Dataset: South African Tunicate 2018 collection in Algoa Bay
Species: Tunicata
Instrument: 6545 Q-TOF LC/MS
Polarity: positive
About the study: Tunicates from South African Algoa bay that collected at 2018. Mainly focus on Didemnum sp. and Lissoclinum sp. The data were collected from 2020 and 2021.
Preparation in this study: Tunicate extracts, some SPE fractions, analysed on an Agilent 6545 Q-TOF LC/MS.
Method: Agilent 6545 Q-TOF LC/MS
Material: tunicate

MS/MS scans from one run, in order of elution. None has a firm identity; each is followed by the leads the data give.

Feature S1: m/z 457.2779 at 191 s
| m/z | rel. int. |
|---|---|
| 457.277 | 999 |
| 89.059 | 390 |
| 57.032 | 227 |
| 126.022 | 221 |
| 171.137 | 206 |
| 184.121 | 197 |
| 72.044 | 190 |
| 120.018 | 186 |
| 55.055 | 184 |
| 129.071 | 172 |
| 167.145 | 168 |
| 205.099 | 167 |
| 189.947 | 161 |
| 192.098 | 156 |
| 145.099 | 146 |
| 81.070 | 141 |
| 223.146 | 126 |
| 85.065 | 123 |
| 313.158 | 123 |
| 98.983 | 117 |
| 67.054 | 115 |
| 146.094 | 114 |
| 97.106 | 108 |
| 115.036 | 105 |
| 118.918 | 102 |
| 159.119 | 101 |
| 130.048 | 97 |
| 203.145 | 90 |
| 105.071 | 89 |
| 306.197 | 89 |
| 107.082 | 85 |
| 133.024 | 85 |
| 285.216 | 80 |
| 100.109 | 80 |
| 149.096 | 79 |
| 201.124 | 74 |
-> Ion formula probably C22H42NaO8+. A better scan would help confirm this.

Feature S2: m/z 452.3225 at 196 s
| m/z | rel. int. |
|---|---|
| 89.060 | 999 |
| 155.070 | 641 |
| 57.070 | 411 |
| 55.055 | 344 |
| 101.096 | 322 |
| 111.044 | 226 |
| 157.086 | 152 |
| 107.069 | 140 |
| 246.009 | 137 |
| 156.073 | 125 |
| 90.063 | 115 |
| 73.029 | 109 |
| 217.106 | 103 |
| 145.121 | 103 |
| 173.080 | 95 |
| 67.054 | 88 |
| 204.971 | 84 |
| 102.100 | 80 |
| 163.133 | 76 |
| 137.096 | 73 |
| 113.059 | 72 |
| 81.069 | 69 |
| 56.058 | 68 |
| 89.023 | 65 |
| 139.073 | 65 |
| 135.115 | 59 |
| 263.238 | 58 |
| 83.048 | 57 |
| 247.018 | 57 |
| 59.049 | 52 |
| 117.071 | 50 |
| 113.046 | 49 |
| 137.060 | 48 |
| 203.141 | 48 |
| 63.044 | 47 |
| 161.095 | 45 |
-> Tentatively Bis[2-(2-butoxyethoxy)ethyl] hexandioate, CCCCOCCOCCOC(=O)CCCCC(=O)OCCOCCOCCCC or a related isomer (C22H42O8, [M+NH4]+). (p = 0.65).
Peaks: 55.055 C4H7+; 57.070 C4H9+; 59.049 C3H7O+; 63.044 C2H7O2+; 67.054 C5H7+; 73.029 C3H5O2+; 81.069 C6H9+; 83.048 C5H7O+; 89.023 C3H5O3+; 89.060 C4H9O2+; 101.096 C6H13O+; 111.044 C6H7O2+; 113.059 C6H9O2+; 117.071 C9H9+; 137.060 C8H9O2+; 137.096 C9H13O+; 155.070 C8H11O3+; 157.086 C8H13O3+; 161.095 C11H13O+; 163.133 C8H19O3+; 173.080 C8H13O4+; 217.106 C10H17O5+
Ranked candidates for C22H42O8 [M+NH4]+: Bis[2-(2-butoxyethoxy)ethyl] hexandioate, CCCCOCCOCCOC(=O)CCCCC(=O)OCCOCCOCCCC 0.43; not listed 0.57

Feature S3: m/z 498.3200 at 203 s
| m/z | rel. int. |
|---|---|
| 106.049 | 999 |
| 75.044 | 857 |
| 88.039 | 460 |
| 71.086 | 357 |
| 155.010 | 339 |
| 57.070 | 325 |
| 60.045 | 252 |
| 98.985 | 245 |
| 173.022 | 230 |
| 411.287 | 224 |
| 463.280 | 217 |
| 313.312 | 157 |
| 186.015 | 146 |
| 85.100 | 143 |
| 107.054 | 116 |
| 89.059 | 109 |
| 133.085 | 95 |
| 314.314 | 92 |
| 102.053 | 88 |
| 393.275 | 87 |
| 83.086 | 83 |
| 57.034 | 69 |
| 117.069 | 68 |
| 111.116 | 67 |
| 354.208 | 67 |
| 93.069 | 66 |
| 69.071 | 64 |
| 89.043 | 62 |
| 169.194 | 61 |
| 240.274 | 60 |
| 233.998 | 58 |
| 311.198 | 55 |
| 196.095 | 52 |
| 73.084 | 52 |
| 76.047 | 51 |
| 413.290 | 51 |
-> A weak lead: LPS O-17:0, C23H48NO8P, [M+H]+. (p = 0.81).
Peaks: 57.034 C3H5O+; 57.070 C4H9+; 60.045 C2H6NO+; 69.071 C5H9+; 71.086 C5H11+; 75.044 C3H7O2+; 83.086 C6H11+; 85.100 C6H13+; 88.039 C3H6NO2+; 89.059 C4H9O2+; 93.069 C7H9+; 98.985 H4O4P+; 106.049 C3H8NO3+; 111.116 C8H15+; 133.085 C6H13O3+; 155.010 C3H8O5P+; 169.194 C12H25+; 173.022 C3H10O6P+; 186.015 C3H9NO6P+; 311.198 C14H32O5P+; 393.275 C20H42O5P+; 411.287 C20H44O6P+ (C3H5NO2 lost); 463.280 C23H44O7P+ (H2O + NH3 lost)

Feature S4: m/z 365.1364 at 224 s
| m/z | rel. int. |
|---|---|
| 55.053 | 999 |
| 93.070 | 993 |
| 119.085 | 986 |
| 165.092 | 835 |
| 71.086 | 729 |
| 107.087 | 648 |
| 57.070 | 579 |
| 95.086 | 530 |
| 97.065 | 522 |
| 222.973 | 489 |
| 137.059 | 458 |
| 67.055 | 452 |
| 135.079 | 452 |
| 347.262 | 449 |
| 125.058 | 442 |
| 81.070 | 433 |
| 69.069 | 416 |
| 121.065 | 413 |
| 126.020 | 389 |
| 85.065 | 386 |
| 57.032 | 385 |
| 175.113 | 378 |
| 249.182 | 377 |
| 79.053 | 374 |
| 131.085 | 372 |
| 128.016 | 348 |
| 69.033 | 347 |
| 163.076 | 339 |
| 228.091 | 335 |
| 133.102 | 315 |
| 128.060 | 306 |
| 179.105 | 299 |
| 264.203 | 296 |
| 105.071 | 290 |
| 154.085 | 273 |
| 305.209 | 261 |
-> Ion formula probably C20H22NaO5+. A better scan would help confirm this. (p = 0.77).
Peaks: 55.053 C4H7+; 57.070 C4H9+; 69.033 C4H5O+; 69.069 C5H9+; 71.086 C5H11+; 81.070 C6H9+; 85.065 C5H9O+; 93.070 C7H9+; 95.086 C7H11+; 97.065 C6H9O+; 119.085 C9H11+; 121.065 C8H9O+; 131.085 C10H11+; 137.059 C8H9O2+; 163.076 C10H11O2+

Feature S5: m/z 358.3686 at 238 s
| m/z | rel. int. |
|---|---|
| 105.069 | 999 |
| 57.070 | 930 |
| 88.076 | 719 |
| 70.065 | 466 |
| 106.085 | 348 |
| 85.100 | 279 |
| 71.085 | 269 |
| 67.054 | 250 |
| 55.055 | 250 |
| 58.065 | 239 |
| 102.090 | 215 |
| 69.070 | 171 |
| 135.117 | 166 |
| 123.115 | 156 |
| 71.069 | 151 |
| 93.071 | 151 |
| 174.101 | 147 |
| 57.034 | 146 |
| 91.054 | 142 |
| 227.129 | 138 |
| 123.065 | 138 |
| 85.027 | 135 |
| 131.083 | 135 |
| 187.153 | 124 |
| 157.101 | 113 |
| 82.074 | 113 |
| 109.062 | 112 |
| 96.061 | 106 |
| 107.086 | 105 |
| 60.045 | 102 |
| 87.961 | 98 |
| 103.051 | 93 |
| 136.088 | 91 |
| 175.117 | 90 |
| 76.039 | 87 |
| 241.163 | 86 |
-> Ion formula probably C22H48NO2+. (p = 0.69).
Peaks: 55.055 C4H7+; 57.034 C3H5O+; 57.070 C4H9+; 67.054 C5H7+; 69.070 C5H9+; 71.085 C5H11+; 135.117 C10H15+

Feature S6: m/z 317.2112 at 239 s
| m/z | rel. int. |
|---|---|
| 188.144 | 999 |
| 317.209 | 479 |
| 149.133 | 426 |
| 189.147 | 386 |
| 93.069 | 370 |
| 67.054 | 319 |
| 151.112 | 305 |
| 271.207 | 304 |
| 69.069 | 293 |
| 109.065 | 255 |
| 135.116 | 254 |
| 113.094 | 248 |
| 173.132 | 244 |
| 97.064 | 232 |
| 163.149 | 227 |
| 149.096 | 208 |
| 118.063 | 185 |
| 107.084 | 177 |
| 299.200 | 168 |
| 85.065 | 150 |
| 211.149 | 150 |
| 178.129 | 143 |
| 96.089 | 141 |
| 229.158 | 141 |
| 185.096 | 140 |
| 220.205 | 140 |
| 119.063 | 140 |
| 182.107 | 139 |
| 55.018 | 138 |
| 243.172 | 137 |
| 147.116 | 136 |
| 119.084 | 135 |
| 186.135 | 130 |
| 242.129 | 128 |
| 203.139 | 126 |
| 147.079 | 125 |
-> The ion is C20H29O3+. (p = 0.99).
Peaks: 55.018 C3H3O+; 67.054 C5H7+; 85.065 C5H9O+; 93.069 C7H9+; 97.064 C6H9O+; 109.065 C7H9O+; 135.116 C10H15+; 147.116 C11H15+; 149.096 C10H13O+; 149.133 C11H17+; 151.112 C10H15O+; 163.149 C12H19+; 173.132 C13H17+; 185.096 C13H13O+; 211.149 C16H19+; 229.158 C16H21O+ (C4H8O2 lost); 242.129 C16H18O2+•; 271.207 C19H27O+ (CH2O2 lost); 299.200 C20H27O2+ (H2O lost); 317.209 C20H29O3+ (precursor)
Ranked candidates for C20H28O3 [M+H]+: 5,6-epoxyretinoate, CC(C=CC12OC1(C)CCCC2(C)C)=CC=CC(C)=CC(=O)O 0.09; hydroxyretinoate, CC(C=CC1=C(C)C(O)CCC1(C)C)=CC=CC(C)=CC(=O)O 0.05; not listed 0.86

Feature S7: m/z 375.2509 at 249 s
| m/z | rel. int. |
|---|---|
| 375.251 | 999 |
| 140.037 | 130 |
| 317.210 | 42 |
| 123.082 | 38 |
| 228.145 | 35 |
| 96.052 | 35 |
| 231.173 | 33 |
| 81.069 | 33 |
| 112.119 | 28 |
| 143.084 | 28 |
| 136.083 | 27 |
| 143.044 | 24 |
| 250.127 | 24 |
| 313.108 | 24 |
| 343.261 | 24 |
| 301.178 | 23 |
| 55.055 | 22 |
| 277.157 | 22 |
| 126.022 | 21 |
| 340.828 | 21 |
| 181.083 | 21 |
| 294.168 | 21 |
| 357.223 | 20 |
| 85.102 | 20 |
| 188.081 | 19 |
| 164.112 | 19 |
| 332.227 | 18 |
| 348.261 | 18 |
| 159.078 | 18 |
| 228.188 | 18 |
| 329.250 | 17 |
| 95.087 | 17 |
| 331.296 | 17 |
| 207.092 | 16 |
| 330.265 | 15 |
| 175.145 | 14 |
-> Ion formula probably C23H35O4+. A better scan would help confirm this.

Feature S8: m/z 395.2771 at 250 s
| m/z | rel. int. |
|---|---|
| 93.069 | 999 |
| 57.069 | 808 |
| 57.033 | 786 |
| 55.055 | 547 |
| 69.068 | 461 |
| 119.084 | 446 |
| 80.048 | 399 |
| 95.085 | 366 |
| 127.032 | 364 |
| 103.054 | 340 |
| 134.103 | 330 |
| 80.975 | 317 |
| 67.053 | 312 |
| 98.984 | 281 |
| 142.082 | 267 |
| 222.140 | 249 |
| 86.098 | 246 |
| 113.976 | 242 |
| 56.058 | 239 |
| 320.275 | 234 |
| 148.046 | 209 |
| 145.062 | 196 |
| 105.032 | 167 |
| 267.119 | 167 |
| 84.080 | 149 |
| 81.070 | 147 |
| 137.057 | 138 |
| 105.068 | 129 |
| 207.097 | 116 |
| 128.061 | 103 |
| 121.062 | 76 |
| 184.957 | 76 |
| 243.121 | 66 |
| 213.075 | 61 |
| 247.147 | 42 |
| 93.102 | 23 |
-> Low-mass fragments fit 103.054 C8H7+, 95.085 C7H11+, 93.069 C7H9+, 84.080 C5H10N+, 81.070 C6H9+, 67.053 C5H7+, 57.033 C3H5O+, 55.055 C4H7+. Formula: undetermined. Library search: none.

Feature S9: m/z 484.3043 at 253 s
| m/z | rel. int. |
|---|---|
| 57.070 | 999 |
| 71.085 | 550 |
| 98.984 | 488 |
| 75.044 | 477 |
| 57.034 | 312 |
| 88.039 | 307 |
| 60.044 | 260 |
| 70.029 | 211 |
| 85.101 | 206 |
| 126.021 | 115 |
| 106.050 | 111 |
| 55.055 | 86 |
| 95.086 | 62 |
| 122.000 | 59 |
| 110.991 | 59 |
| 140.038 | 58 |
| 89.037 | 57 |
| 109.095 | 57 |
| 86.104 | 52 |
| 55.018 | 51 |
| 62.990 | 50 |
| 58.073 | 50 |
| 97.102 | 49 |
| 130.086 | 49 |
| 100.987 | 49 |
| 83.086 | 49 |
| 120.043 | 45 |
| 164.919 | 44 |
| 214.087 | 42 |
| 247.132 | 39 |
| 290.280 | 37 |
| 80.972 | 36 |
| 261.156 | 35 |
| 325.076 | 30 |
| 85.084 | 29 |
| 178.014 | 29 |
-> Probably LPS O-16:0, C22H46NO8P, as [M+H]+. (p = 0.85).
Peaks: 55.018 C3H3O+; 55.055 C4H7+; 57.034 C3H5O+; 57.070 C4H9+; 60.044 C2H6NO+; 70.029 C3H4NO+; 71.085 C5H11+; 75.044 C3H7O2+; 83.086 C6H11+; 85.101 C6H13+; 88.039 C3H6NO2+; 95.086 C7H11+; 97.102 C7H13+; 98.984 H4O4P+; 106.050 C3H8NO3+; 122.000 C2H5NO3P+; 130.086 C6H12NO2+; 214.087 C13H12NO2+

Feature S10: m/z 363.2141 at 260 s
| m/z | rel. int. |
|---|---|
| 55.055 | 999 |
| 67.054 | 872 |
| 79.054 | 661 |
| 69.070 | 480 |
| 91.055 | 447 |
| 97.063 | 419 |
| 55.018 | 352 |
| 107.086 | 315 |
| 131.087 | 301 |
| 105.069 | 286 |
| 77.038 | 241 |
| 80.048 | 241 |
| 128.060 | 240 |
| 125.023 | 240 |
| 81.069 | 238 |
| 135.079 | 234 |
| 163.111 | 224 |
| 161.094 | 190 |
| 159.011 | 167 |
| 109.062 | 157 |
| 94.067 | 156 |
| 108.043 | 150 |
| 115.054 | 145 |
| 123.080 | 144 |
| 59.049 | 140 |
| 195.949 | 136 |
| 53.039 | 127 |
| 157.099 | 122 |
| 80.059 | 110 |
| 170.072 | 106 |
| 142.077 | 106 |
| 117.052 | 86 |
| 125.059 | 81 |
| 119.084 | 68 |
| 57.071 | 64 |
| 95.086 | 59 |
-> Ion formula probably C19H32NaO5+. (p = 0.57).
Peaks: 53.039 C4H5+; 55.018 C3H3O+; 55.055 C4H7+; 57.071 C4H9+; 59.049 C3H7O+; 67.054 C5H7+; 69.070 C5H9+; 77.038 C6H5+; 79.054 C6H7+; 81.069 C6H9+; 91.055 C7H7+; 95.086 C7H11+; 97.063 C4H10NaO+; 105.069 C8H9+; 107.086 C8H11+; 109.062 C5H10NaO+; 115.054 C9H7+; 119.084 C9H11+; 123.080 C8H11O+; 125.023 C6H5O3+; 125.059 C7H9O2+; 142.077 C11H10+•; 161.094 C9H14NaO+; 163.111 C11H15O+; 170.072 C12H10O+•

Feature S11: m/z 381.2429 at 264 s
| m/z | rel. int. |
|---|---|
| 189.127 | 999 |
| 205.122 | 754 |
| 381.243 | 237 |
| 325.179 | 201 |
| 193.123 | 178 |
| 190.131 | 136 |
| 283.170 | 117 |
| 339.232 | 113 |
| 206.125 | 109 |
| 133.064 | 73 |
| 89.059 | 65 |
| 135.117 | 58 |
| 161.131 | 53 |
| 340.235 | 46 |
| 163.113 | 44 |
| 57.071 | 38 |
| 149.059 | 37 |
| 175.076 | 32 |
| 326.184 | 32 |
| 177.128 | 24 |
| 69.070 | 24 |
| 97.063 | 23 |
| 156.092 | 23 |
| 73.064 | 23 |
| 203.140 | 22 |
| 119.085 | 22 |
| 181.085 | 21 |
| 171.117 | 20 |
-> Ion formula probably C25H33O3+. (p = 0.66).
Peaks: 133.064 C9H9O+; 135.117 C10H15+; 189.127 C13H17O+; 193.123 C12H17O2+; 205.122 C13H17O2+; 283.170 C19H23O2+ (C6H10O lost); 325.179 C21H25O3+ (C4H8 lost); 339.232 C23H31O2+ (C2H2O lost); 381.243 C25H33O3+ (precursor)

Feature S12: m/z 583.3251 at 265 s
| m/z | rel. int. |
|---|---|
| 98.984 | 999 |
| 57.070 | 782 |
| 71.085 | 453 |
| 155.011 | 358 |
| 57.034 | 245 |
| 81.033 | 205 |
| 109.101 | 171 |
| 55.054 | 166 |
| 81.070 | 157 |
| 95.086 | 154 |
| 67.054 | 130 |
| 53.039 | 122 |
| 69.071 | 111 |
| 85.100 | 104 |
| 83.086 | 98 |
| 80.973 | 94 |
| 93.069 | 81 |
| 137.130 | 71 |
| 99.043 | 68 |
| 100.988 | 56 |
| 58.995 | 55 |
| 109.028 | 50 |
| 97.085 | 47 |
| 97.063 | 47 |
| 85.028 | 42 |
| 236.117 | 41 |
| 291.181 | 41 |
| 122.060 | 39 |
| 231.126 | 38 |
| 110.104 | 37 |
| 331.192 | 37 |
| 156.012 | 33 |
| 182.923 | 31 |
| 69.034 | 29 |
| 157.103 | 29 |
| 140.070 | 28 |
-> Probably LPI 18:0, C27H53O12P, as [M+H-H2O]+. A better scan would help confirm this. (p = 0.78).
Peaks: 53.039 C4H5+; 55.054 C4H7+; 57.034 C3H5O+; 57.070 C4H9+; 67.054 C5H7+; 71.085 C5H11+; 80.973 H2O3P+; 81.033 C5H5O+; 81.070 C6H9+; 83.086 C6H11+; 85.028 C4H5O2+; 93.069 C7H9+; 95.086 C7H11+; 98.984 H4O4P+; 99.043 C5H7O2+; 109.028 C6H5O2+; 109.101 C8H13+; 155.011 C3H8O5P+; 291.181 C14H27O6+

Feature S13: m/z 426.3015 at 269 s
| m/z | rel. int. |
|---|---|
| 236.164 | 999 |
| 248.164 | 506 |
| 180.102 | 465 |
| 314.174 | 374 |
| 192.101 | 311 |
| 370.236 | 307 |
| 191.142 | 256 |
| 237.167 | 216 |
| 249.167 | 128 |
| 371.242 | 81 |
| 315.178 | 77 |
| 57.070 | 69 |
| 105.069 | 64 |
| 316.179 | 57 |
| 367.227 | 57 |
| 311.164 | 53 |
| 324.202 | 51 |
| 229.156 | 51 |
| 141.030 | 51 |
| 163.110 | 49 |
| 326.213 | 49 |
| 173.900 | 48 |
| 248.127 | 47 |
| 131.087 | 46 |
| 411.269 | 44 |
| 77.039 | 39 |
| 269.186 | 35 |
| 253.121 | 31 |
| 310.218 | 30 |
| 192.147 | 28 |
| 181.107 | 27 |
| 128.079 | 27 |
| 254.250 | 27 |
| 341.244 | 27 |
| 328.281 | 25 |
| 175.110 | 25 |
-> Ranked ion formulas (unconfirmed): C27H40NO3+ (69% of fragment height). The first would be C27H39NO3 as [M+H]+. Assuming C27H40NO3+: assigned ions: 370.236 C23H32NO3+, 367.227 C24H31O3+, 326.213 C21H28NO2+, 314.174 C19H24NO3+, 311.164 C20H23O3+, 248.164 C15H22NO2+, 248.127 C14H18NO3+, 236.164 C14H22NO2+, 192.101 C11H14NO2+, 191.142 C13H19O+, 180.102 C10H14NO2+, 105.069 C8H9+, 57.070 C4H9+. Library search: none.

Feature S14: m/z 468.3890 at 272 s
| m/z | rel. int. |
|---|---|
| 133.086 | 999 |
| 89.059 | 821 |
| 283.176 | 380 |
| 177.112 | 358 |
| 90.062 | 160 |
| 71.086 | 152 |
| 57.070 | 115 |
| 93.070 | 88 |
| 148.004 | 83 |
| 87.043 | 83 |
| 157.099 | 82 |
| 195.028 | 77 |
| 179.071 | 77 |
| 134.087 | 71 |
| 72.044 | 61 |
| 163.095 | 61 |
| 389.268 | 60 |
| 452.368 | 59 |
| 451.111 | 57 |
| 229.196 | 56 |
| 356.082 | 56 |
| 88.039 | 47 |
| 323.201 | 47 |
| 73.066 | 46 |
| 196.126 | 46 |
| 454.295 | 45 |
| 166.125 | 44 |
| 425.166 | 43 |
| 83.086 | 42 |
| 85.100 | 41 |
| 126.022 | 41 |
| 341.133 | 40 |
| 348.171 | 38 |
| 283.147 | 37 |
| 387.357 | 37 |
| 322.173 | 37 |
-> Ion formula probably C24H54NO7+. (p = 0.68).
Peaks: 57.070 C4H9+; 71.086 C5H11+; 83.086 C6H11+; 87.043 C4H7O2+; 93.070 C7H9+; 229.196 C17H25+; 283.176 C12H27O7+
Ranked candidates for C24H50O7 [M+NH4]+: Hexaethylene glycol monododecyl ether, CCCCCCCCCCCCOCCOCCOCCOCCOCCOCCO 0.29; not listed 0.71

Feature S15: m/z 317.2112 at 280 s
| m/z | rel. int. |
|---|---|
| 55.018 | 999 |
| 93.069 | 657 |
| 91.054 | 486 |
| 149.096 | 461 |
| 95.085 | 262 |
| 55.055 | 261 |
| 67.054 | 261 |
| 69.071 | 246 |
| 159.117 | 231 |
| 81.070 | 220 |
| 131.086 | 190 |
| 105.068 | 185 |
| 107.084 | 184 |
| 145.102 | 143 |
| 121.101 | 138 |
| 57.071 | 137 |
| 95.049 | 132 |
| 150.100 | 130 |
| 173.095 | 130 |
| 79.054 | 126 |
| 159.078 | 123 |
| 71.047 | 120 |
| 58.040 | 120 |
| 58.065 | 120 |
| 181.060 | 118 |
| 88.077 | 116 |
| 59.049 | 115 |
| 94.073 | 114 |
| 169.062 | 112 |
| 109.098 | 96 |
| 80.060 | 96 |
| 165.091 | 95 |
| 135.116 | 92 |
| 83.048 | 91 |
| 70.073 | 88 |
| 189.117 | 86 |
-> Likely formula C20H28O3 ([M+H]+, ion C20H29O3+). (p = 0.83).
Peaks: 55.018 C3H3O+; 55.055 C4H7+; 57.071 C4H9+; 59.049 C3H7O+; 67.054 C5H7+; 79.054 C6H7+; 81.070 C6H9+; 83.048 C5H7O+; 91.054 C7H7+; 93.069 C7H9+; 95.049 C6H7O+; 95.085 C7H11+; 121.101 C9H13+; 131.086 C10H11+; 145.102 C11H13+; 149.096 C10H13O+; 159.117 C12H15+; 165.091 C10H13O2+; 173.095 C12H13O+
Ranked candidates for C20H28O3 [M+H]+: Cinerin i, CC=CCC1=C(C)C(OC(=O)C2C(C=C(C)C)C2(C)C)CC1=O 0.07; C=CC1(C)CC2CCC3C(C)(C(=O)O)CCCC3(C)C2=CC1=O 0.04; not listed 0.89

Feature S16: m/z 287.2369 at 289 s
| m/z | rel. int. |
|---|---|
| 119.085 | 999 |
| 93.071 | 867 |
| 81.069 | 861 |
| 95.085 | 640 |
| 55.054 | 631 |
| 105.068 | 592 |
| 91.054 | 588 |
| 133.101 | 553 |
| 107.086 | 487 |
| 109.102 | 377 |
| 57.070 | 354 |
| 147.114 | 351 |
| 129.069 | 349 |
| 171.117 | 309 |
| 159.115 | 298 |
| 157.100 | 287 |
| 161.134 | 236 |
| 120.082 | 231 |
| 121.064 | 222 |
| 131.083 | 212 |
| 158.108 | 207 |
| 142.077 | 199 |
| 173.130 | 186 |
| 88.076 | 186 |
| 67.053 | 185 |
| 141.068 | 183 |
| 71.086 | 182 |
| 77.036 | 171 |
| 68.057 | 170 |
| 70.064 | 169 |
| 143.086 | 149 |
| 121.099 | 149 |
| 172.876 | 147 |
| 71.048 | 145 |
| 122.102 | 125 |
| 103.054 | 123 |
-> Low-mass fragments fit 171.117 C13H15+, 143.086 C11H11+, 133.101 C10H13+, 129.069 C10H9+, 119.085 C9H11+, 109.102 C8H13+, 107.086 C8H11+, 103.054 C8H7+, 95.085 C7H11+, 91.054 C7H7+, 81.069 C6H9+, 71.086 C5H11+, 70.064 C4H8N+, 57.070 C4H9+, 55.054 C4H7+. Commonly read as 91.054 (benzyl or tropylium), 70.064 (proline immonium), though other structures fit. Formula: undetermined. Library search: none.
